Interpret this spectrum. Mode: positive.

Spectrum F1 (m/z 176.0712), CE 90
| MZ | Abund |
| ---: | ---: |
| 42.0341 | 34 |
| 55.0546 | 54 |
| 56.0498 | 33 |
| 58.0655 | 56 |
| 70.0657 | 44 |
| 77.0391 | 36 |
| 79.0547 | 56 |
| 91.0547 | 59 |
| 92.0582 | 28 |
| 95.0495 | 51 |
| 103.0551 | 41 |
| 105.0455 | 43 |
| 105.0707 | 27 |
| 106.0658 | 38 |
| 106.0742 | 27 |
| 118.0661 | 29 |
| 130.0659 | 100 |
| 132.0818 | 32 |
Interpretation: C10H10NO2+; most likely C10H9NO2 as [M+H]+. No structure assigned. Estimated probability 0.84.
Annotated peaks: 132.0818 C9H10N+ (loss of CO2); 130.0659 C9H8N+ (loss of CH2O2); 118.0661 C8H8N+ (loss of C2H2O2); 106.0658 C7H8N+ (loss of C3H2O2); 105.0707 C8H9+ (loss of C2HNO2); 103.0551 C8H7+ (loss of C2H3NO2); 95.0495 C6H7O+ (loss of C4H3NO); 91.0547 C7H7+ (loss of C3H3NO2); 79.0547 C6H7+ (loss of C4H3NO2); 77.0391 C6H5+ (loss of C4H5NO2); 56.0498 C3H6N+; 55.0546 C4H7+; 42.0341 C2H4N+
Structure candidates, most likely first: Indole-3-acetic acid, O=C(O)Cc1c[nH]c2ccccc12 as [M+H]+ 0.16; C=C1C2=CCCN3C(=O)OC(C1O)C23 as [M+H-H2O]+ 0.03; not listed 0.81

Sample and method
MS platform: Thermo Orbitrap Exploris 480
Study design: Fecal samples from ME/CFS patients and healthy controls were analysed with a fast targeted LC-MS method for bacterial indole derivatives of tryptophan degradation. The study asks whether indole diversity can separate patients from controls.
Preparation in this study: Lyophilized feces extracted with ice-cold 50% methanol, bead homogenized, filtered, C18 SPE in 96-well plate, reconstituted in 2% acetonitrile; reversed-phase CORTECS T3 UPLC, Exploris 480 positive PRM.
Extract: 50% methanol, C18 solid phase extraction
Clinical group: ME/CFS patient
Material: feces
Run details: condition: MECFS
Dataset: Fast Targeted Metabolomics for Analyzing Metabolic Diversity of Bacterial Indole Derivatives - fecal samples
